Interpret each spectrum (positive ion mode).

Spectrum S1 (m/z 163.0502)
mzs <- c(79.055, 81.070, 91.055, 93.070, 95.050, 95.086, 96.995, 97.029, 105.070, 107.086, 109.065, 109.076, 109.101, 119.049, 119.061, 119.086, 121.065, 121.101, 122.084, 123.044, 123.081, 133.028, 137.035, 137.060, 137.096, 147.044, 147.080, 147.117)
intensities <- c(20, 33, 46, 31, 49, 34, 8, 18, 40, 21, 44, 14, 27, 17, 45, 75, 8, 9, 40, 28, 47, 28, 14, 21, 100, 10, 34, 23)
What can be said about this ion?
Ion formula probably C8H7N2O2+. A better scan would help confirm this. Some main peaks are unassigned, so the spectrum may be mixed. Elutes at 501 s.

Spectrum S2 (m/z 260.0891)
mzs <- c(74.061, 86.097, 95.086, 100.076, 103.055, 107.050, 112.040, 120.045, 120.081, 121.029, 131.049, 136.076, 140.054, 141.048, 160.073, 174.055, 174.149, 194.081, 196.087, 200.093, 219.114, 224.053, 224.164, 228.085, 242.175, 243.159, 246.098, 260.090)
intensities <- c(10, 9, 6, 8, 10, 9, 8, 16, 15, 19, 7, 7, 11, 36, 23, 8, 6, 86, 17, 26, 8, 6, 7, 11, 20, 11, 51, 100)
label <- c("C3H8NO+ loss of C9H7NaO3", "C5H12N+ loss of C7H3NaO4", "C7H11+ loss of C5H4NNaO4", "C5H10NO+ loss of C7H5NaO3", "C8H7+ loss of C4H8NNaO4", "C7H7O+ loss of C5H8NNaO3", "C5H6NO2+ loss of C7H9NaO2", "C7H6NO+ loss of C5H9NaO3", "C8H10N+ loss of C4H5NaO4", "C7H5O2+ loss of C5H10NNaO2", "C9H7O+ loss of C3H8NNaO3", "C8H10NO+ loss of C4H5NaO3", NA, NA, "C8H11NNaO+ loss of C4H4O3", "C10H8NO2+ loss of C2H7NaO2", NA, "C10H12NO3+ loss of C2H3NaO", NA, "C9H14NO4+ loss of C3HNa", NA, NA, NA, NA, NA, NA, NA, "precursor")
Annotation?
Likely formula C12H15NO4 ([M+Na]+, ion C12H15NNaO4+). A better scan would help confirm this. Elutes at 502 s.

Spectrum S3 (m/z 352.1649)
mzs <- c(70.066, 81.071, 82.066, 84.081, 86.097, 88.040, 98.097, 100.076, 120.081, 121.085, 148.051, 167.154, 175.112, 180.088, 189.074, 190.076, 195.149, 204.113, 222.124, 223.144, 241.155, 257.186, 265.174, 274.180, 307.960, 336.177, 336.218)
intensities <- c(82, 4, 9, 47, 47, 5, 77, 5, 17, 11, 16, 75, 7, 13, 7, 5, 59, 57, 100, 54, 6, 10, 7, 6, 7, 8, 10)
label <- c("C4H8N+", "C6H9+", "C5H8N+", "C5H10N+", "C5H12N+", "C3H6NO2+", "C6H12N+", "C5H10NO+", "C8H10N+", NA, "C7H6N3O+", NA, "C12H15O+ loss of C8H7N3O2", NA, NA, NA, NA, "C11H14N3O+ loss of C9H8O2", "C11H16N3O2+ loss of C9H6O", NA, NA, NA, NA, NA, NA, NA, NA)
Identity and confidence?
Likely H-phe-trp-oh, NC(Cc1ccccc1)C(=O)NC(Cc1c[nH]c2ccccc12)C(=O)O or a close isomer (C20H21N3O3, [M+H]+). A better scan would help confirm this. Elutes at 497 s.
Ranked candidates for C20H21N3O3 [M+H]+: H-phe-trp-oh, NC(Cc1ccccc1)C(=O)NC(Cc1c[nH]c2ccccc12)C(=O)O (75%) | none of these (25%)

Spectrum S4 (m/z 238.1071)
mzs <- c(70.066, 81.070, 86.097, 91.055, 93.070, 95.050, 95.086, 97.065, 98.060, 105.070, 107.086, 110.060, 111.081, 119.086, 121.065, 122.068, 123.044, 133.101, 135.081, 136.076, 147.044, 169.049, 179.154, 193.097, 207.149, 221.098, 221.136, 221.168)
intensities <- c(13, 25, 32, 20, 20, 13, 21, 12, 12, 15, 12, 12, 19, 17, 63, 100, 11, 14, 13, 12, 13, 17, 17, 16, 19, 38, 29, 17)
label <- c("C4H8N+ loss of C8H8O4", "C6H9+ loss of C6H7NO4", "C5H12N+ loss of C7H4O4", "C7H7+ loss of C5H9NO4", "C7H9+ loss of C5H7NO4", "C6H7O+ loss of C6H9NO3", "C7H11+ loss of C5H5NO4", "C6H9O+ loss of C6H7NO3", "C5H8NO+ loss of C7H8O3", "C8H9+ loss of C4H7NO4", "C8H11+ loss of C4H5NO4", "C6H8NO+ loss of C6H8O3", "C7H11O+ loss of C5H5NO3", "C9H11+ loss of C3H5NO4", "C8H9O+ loss of C4H7NO3", NA, "C7H7O2+ loss of C5H9NO2", "C10H13+ loss of C2H3NO4", "C9H11O+ loss of C3H5NO3", "C8H10NO+ loss of C4H6O3", "C9H7O2+ loss of C3H9NO2", "C8H9O4+ loss of C4H7N", NA, NA, NA, NA, NA, NA)
Annotation?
Ion formula probably C12H16NO4+. Elutes at 502 s.

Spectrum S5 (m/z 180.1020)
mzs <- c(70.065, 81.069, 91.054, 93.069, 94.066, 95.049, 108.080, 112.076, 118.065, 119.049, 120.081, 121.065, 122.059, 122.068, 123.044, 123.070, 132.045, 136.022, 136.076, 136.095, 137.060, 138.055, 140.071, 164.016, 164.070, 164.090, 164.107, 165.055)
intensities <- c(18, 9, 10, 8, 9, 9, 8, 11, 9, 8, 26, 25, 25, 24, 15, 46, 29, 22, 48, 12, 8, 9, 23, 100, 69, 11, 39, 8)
label <- c("C4H8N+ loss of C6H6O2", "C6H9+ loss of C4H5NO2", "C7H7+ loss of C3H7NO2", "C7H9+ loss of C3H5NO2", "C6H8N+ loss of C4H6O2", "C6H7O+ loss of C4H7NO", "C7H10N+ loss of C3H4O2", "C6H10NO+ loss of C4H4O", "C8H8N+ loss of C2H6O2", "C8H7O+ loss of C2H7NO", "C8H10N+ loss of C2H4O2", "C8H9O+ loss of C2H5NO", "C7H8NO+ loss of C3H6O", NA, "C7H7O2+ loss of C3H7N", NA, "C8H6NO+ loss of C2H8O", NA, "C8H10NO+ loss of C2H4O", NA, "C8H9O2+ loss of C2H5N", "C7H8NO2+ loss of C3H6", "C7H10NO2+ loss of C3H4", NA, "C9H10NO2+ loss of CH4", NA, NA, NA)
What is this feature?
Likely formula C10H13NO2 ([M+H]+, ion C10H14NO2+). Elutes at 498 s.

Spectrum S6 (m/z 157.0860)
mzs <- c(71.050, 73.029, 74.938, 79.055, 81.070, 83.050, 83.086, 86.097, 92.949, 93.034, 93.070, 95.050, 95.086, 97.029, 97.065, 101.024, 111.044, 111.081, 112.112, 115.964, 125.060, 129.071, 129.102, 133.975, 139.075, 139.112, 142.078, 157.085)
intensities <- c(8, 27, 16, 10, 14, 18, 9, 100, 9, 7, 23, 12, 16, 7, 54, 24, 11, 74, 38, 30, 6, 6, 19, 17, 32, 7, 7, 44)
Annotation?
Losses from the precursor: H2O to 139.075, CH2O2 to 111.081, C4H8 to 101.024, C2H4O2 to 97.065. By mass alone: 125.060 C7H9O2+, 111.081 C7H11O+, 111.044 C6H7O2+, 101.024 C4H5O3+, 97.065 C6H9O+, 97.029 C5H5O2+, 95.086 C7H11+, 95.050 C6H7O+, 93.070 C7H9+, 83.086 C6H11+, 83.050 C5H7O+, 81.070 C6H9+, 79.055 C6H7+. No confident formula. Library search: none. Elutes at 498 s.

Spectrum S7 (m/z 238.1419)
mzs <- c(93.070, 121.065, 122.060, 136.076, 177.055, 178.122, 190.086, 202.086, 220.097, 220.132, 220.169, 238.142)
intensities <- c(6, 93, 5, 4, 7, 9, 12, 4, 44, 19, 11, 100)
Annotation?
Losses from the precursor: H2O to 220.132. No confident formula. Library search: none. Elutes at 503 s.

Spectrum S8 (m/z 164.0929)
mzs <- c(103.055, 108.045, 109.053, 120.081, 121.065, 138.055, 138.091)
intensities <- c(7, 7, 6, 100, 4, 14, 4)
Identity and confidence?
By mass alone: 120.081 C8H10N+, 108.045 C6H6NO+, 103.055 C8H7+. Commonly read as 120.081 (phenylalanine immonium), though other structures fit. No confident formula. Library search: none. Elutes at 494 s.

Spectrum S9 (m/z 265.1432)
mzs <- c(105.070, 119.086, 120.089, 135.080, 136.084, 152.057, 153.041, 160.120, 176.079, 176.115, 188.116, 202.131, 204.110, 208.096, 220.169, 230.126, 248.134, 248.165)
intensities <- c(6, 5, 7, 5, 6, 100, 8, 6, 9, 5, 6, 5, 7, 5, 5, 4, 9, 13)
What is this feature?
Ion formula probably C15H21O4+. Some main peaks are unassigned, so the spectrum may be mixed. Elutes at 506 s.

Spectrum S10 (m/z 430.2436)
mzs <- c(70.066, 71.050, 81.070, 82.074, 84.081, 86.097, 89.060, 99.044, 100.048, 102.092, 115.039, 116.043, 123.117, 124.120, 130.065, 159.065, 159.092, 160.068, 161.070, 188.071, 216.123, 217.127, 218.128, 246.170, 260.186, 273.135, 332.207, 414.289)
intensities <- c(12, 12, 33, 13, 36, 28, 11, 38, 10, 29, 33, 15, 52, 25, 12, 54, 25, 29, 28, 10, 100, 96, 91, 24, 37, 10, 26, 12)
label <- c("C4H8N+", "C4H7O+", "C6H9+", NA, "C5H10N+", "C5H12N+", "C4H9O2+", "C5H7O2+", NA, "C5H12NO+", "C5H7O3+", NA, "C9H15+", NA, "C9H8N+", "C7H11O4+", NA, NA, NA, "C11H10NO2+", "C10H18NO4+", NA, NA, "C12H24NO4+ loss of C9H12O4", "C13H26NO4+ loss of C8H10O4", "C13H21O6+ loss of C8H15NO2", "C16H30NO6+ loss of C5H6O2", NA)
What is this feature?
Ion formula probably C21H36NO8+. Elutes at 494 s.

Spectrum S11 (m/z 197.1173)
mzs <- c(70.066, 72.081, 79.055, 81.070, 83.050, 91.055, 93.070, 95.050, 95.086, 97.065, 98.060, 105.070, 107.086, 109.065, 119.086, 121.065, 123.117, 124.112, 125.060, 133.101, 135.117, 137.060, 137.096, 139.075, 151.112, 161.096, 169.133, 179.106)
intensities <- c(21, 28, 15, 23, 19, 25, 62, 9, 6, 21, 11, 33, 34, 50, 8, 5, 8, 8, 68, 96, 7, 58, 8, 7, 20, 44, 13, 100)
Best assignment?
Losses from the precursor: H2O to 179.106, 2 H2O to 161.096, CH2O2 to 151.112, CH2O2 + H2O to 133.101. By mass alone: 151.112 C10H15O+, 137.096 C9H13O+, 135.117 C10H15+, 133.101 C10H13+, 125.060 C7H9O2+, 124.112 C8H14N+, 123.117 C9H15+, 121.065 C8H9O+, 119.086 C9H11+, 109.065 C7H9O+, 107.086 C8H11+, 105.070 C8H9+, 97.065 C6H9O+, 95.086 C7H11+, 95.050 C6H7O+, 93.070 C7H9+, 91.055 C7H7+, 83.050 C5H7O+, 81.070 C6H9+, 79.055 C6H7+. Commonly read as 91.055 (benzyl or tropylium), though other structures fit. No confident formula. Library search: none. Elutes at 496 s.

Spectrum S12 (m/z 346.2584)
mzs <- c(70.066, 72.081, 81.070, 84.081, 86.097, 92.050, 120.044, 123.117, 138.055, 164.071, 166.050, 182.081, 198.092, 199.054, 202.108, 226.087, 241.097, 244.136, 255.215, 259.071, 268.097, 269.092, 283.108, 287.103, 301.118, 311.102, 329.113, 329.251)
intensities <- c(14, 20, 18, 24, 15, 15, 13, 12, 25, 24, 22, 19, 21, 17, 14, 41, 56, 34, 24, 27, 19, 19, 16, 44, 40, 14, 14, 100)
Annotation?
By mass alone: 138.055 C7H8NO2+, 123.117 C9H15+, 92.050 C6H6N+, 86.097 C5H12N+, 84.081 C5H10N+, 81.070 C6H9+. Commonly read as 86.097 (leucine or isoleucine immonium), 84.081 (lysine or pipecolate immonium), though other structures fit. No confident formula. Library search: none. Elutes at 497 s.

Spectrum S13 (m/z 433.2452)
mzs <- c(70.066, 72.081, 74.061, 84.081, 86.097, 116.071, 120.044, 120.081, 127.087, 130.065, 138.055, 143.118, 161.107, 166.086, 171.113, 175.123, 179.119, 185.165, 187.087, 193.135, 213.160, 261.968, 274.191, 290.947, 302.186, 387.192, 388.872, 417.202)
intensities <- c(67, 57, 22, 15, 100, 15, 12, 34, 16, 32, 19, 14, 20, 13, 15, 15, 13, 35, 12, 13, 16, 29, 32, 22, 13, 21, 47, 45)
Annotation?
By mass alone: 171.113 C8H15N2O2+, 161.107 C10H13N2+, 143.118 C7H15N2O+, 138.055 C7H8NO2+, 130.065 C9H8N+, 127.087 C6H11N2O+, 120.081 C8H10N+, 116.071 C5H10NO2+, 86.097 C5H12N+, 84.081 C5H10N+. Commonly read as 130.065 (indole methylene), 120.081 (phenylalanine immonium), 86.097 (leucine or isoleucine immonium), though other structures fit. No confident formula. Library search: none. Elutes at 493 s.

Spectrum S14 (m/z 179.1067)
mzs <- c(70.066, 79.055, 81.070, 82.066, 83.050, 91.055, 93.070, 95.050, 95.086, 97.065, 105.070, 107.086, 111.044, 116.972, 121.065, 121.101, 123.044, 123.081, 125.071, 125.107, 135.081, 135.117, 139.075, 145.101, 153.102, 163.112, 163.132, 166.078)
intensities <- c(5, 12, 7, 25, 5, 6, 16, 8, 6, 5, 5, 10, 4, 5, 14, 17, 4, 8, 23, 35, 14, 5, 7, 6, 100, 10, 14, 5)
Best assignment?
Likely formula C11H14O2 ([M+H]+, ion C11H15O2+). Some main peaks are unassigned, so the spectrum may be mixed. Elutes at 492 s.

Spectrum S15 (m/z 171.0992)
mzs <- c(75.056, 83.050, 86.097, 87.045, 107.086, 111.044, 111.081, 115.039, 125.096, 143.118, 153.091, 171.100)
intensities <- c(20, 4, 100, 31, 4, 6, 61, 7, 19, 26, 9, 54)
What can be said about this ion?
By mass alone: 111.044 C6H7O2+. No confident formula. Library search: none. Elutes at 489 s.

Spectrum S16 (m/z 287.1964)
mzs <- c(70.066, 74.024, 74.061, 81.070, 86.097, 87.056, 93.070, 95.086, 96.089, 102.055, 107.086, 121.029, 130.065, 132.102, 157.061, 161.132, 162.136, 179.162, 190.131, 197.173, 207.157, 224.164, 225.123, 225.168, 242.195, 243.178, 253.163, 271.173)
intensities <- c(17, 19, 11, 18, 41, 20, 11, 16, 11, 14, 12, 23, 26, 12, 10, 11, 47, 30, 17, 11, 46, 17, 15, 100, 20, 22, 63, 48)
label <- c("C4H8N+", "C2H4NO2+", "C3H8NO+", "C6H9+", "C5H12N+", "C3H7N2O+", "C7H9+ loss of C7H18N2O4", "C7H11+ loss of C7H16N2O4", NA, "C4H8NO2+ loss of C10H19NO2", "C8H11+ loss of C6H16N2O4", "C7H5O2+ loss of C7H22N2O2", "C9H8N+ loss of C5H19NO4", "C6H14NO2+ loss of C8H13NO2", "C6H9N2O3+ loss of C8H18O", "C12H17+ loss of C2H10N2O4", NA, NA, NA, NA, NA, "C13H22NO2+ loss of CH5NO2", "C11H17N2O3+ loss of C3H10O", NA, NA, NA, NA, NA)
What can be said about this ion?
Ion formula probably C14H27N2O4+. Another ion of the same compound would help confirm this. Elutes at 495 s.

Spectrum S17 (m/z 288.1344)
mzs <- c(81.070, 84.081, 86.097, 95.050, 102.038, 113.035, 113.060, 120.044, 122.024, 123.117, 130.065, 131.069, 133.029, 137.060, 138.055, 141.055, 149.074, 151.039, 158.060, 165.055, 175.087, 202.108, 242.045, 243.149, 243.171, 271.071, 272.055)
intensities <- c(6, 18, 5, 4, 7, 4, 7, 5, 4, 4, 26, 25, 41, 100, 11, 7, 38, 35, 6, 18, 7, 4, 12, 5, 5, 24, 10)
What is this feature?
By mass alone: 141.055 C7H9O3+, 138.055 C7H8NO2+, 130.065 C9H8N+, 113.060 C6H9O2+, 84.081 C5H10N+, 81.070 C6H9+. Commonly read as 130.065 (indole methylene), 84.081 (lysine or pipecolate immonium), though other structures fit. No confident formula. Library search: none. Elutes at 502 s.

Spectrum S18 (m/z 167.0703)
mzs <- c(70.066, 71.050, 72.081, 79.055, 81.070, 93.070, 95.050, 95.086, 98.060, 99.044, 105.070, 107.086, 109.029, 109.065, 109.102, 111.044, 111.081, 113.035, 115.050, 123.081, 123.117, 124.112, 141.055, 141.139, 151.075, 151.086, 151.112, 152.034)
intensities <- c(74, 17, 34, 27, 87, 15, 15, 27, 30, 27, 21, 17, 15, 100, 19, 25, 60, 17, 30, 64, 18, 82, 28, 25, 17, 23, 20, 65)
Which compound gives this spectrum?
Losses from the precursor: CO2 to 123.081, C2H2O3 to 93.070, C3H2O3 to 81.070. By mass alone: 141.055 C7H9O3+, 123.081 C8H11O+, 113.035 C4H5N2O2+, 111.081 C7H11O+, 111.044 C6H7O2+, 109.065 C7H9O+, 109.029 C6H5O2+, 107.086 C8H11+, 105.070 C8H9+, 99.044 C5H7O2+, 98.060 C5H8NO+, 95.086 C7H11+, 95.050 C6H7O+, 93.070 C7H9+, 81.070 C6H9+. No confident formula. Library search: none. Elutes at 491 s.

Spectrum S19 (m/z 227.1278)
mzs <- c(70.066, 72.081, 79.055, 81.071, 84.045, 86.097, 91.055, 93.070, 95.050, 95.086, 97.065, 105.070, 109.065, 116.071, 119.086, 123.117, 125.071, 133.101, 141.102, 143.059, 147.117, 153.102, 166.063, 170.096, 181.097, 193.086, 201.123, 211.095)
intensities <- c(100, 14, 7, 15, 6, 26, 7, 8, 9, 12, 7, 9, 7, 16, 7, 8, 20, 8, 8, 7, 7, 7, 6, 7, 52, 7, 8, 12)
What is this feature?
Losses from the precursor: C5H8O4 to 95.086, C6H10O4 to 81.071. By mass alone: 170.096 C12H12N+, 153.102 C8H13N2O+, 147.117 C11H15+, 133.101 C10H13+, 123.117 C9H15+, 119.086 C9H11+, 109.065 C7H9O+, 105.070 C8H9+, 97.065 C6H9O+, 95.086 C7H11+, 95.050 C6H7O+, 93.070 C7H9+, 91.055 C7H7+, 86.097 C5H12N+, 79.055 C6H7+. Commonly read as 86.097 (leucine or isoleucine immonium), though other structures fit. No confident formula. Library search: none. Elutes at 495 s.

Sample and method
Species: Streptomyces scabies
Acquired on: Q Exactive
Genotype: knockout
Medium: OBA
Extract: methanol
Study: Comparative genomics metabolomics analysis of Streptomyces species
